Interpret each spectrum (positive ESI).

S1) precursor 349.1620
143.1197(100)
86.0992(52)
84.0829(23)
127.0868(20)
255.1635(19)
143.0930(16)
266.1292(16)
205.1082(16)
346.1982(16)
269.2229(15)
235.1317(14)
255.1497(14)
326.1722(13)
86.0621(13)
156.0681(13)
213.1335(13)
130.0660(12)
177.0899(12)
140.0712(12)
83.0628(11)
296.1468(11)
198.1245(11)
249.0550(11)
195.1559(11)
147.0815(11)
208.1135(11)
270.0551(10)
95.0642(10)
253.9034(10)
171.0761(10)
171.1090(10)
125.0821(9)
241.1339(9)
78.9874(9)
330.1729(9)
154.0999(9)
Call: Fragments with one fitting formula: 171.0761 C7H11N2O3+, 140.0712 C7H10NO2+, 130.0660 C9H8N+, 127.0868 C6H11N2O+. Formula: undetermined. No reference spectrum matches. RT = 1.7 min

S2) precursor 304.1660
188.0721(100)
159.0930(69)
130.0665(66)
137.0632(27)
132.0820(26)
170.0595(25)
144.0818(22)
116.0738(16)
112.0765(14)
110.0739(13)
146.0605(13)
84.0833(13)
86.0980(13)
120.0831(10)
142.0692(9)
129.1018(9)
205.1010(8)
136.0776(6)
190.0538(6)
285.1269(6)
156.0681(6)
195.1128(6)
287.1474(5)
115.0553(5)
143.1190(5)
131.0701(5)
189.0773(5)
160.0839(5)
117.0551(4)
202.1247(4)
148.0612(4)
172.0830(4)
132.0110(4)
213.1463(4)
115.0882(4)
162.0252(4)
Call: Composition C16H22N3O3+; not identified further. This scan alone may not settle the call. RT = 2.5 min

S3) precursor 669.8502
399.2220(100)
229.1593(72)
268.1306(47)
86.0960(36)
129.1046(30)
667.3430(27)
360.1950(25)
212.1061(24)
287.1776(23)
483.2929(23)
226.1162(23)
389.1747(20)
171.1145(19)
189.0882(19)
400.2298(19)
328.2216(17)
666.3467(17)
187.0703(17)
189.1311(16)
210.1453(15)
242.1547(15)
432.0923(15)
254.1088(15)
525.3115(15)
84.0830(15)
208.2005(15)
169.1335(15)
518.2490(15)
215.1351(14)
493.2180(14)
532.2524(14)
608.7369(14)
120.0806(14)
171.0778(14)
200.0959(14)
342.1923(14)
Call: Fragments with one fitting formula: 120.0806 C8H10N+, 86.0960 C5H12N+. Possible markers: 86.0960 (leucine or isoleucine immonium). Formula: undetermined. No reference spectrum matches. RT = 2.6 min

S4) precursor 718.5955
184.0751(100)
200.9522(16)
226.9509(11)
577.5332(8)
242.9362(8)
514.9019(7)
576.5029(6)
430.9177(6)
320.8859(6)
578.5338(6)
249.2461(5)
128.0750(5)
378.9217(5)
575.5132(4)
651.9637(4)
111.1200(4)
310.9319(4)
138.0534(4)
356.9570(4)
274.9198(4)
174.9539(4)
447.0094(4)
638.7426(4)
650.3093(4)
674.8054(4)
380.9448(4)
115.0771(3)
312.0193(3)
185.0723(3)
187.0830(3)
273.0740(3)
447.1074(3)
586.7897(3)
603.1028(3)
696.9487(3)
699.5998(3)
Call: Tentatively the lipid SM 35:1;O2 (C40H81N2O6P, [M+H]+). The selected precursor is its M+1 isotope peak. RT = 6.4 min

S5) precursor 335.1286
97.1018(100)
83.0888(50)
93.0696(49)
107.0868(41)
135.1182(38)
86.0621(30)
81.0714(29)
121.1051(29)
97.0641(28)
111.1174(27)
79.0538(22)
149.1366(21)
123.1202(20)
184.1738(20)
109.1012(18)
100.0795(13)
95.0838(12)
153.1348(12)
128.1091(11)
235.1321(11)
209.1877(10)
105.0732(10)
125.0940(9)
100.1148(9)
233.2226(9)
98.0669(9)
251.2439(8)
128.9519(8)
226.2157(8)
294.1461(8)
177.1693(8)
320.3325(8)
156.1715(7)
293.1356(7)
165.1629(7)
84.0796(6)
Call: Fragments with one fitting formula: 165.1629 C12H21+, 111.1174 C8H15+, 109.1012 C8H13+, 97.1018 C7H13+, 93.0696 C7H9+, 79.0538 C6H7+. Formula: undetermined. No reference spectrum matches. RT = 6.5 min

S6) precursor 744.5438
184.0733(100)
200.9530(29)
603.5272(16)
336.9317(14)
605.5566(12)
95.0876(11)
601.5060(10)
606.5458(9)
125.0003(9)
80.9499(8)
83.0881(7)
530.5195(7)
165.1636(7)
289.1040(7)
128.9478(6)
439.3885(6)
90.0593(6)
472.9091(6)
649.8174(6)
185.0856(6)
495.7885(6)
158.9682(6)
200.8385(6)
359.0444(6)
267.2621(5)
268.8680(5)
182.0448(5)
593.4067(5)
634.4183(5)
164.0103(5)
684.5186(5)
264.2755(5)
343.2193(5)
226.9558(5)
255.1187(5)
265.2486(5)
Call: Losses from the precursor: C2H8NO4P to 603.5272. Fragments with one fitting formula: 165.1636 C12H21+. Formula: undetermined. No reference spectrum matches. RT = 6.6 min

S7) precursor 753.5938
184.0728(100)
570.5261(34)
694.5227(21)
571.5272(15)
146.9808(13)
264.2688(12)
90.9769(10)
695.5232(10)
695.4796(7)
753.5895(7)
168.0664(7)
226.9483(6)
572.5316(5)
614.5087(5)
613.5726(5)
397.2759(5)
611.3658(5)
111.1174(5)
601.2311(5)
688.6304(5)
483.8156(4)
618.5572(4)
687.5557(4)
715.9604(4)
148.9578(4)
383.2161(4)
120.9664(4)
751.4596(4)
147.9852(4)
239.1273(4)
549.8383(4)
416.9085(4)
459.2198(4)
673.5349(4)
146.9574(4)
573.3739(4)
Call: Losses from the precursor: C3H9N to 694.5227. Fragments with one fitting formula: 168.0664 C8H10NO3+. Formula: undetermined. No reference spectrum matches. RT = 6.8 min

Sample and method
Mass spectrometer: maXis
Study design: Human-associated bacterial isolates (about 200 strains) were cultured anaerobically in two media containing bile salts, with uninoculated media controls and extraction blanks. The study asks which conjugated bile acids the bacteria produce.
Sample metadata: method: polar C18 reverse phase, positive ESI, maXis Q-ToF; extract: methanol; run type: medium control; time: 72 h anaerobic incubation; medium: fecal culture medium with bile salts; strain: Clostridium aldenense WAL_18727
Study: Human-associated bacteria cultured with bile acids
